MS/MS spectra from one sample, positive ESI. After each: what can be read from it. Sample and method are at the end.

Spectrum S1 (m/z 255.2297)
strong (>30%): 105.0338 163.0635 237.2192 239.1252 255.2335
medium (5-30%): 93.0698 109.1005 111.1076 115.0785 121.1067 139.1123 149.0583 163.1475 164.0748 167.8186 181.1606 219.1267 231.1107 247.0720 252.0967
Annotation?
A weak lead: FA 16:1, C16H30O2, [M+H]+. Elutes at 1.7 min.

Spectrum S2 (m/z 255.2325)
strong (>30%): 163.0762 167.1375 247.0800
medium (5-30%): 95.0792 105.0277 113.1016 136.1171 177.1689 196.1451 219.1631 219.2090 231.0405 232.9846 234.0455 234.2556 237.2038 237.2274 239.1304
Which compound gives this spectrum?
Best ion formula, uncertain: C16H31O2+. This spectrum alone may not be enough to confirm it. Much of the strong signal is not assigned to this ion. Elutes at 3.8 min.

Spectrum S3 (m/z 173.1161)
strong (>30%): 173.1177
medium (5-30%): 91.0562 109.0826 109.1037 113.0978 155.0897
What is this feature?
Best ion formula, uncertain: C9H17O3+. Elutes at 1.5 min.

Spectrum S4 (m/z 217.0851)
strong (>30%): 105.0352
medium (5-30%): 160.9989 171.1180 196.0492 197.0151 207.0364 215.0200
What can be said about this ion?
Best ion formula, uncertain: C11H14NaO3+. This ion alone may not settle the call. Confidence 0.61. Elutes at 3.5 min.
Fragment ions: 105.0352 C7H5O+

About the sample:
Instrument: maXis
Method: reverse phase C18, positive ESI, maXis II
Run type: blank
Study: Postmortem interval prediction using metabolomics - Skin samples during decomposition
